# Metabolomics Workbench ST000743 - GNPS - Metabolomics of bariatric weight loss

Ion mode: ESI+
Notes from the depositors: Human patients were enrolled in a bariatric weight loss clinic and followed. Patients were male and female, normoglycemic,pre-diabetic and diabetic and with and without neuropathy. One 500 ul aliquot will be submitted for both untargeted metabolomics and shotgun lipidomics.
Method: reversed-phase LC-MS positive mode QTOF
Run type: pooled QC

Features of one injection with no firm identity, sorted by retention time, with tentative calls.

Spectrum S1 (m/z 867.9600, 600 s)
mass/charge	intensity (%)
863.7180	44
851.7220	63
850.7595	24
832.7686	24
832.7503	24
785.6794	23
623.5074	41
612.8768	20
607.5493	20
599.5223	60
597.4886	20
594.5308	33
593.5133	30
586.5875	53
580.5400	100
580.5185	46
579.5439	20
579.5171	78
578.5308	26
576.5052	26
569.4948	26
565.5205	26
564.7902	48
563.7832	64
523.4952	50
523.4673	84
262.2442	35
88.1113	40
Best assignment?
Small ions: 88.1113 C5H14N+.

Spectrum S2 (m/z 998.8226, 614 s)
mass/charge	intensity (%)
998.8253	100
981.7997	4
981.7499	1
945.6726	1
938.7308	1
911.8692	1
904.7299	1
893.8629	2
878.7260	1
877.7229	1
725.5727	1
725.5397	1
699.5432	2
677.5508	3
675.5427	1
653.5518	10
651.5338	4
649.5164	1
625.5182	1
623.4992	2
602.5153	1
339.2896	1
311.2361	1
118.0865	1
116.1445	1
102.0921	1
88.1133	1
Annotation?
Small ions: 118.0865 C5H12NO2+, 102.0921 C5H12NO+.

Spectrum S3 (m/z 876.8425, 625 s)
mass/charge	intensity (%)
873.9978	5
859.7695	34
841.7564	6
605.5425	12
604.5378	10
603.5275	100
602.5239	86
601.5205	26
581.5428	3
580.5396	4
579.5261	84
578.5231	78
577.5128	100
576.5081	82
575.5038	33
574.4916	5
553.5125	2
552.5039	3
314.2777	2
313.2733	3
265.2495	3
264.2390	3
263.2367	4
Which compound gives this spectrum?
Best ion formula, uncertain: C56H110NO5+. Another ion of the same compound would help confirm this.

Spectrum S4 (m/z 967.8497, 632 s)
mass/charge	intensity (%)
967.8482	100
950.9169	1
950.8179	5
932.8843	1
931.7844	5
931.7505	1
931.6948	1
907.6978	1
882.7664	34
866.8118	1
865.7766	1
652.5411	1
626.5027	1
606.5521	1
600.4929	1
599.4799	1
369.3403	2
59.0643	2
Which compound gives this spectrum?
Best ion formula, uncertain: C61H111N2O6+. Another ion of the same compound would help confirm this. Estimated probability 0.84.
Peak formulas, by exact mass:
  967.8482: C61H111N2O6+ (precursor)
  950.8179: C61H108NO6+ loss of NH3

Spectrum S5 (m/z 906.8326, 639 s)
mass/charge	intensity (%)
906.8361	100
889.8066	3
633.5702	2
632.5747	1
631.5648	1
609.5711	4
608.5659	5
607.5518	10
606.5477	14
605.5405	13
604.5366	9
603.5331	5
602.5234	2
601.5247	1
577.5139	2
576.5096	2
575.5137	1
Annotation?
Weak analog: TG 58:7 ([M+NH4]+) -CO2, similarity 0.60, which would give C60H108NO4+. Mass differences fit NH3 to 889.8066.

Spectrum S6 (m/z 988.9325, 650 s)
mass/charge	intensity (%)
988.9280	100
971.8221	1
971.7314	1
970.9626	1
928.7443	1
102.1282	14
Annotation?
Best ion formula, uncertain: C63H122NO6+. A better scan would help confirm this. Estimated probability 0.72.
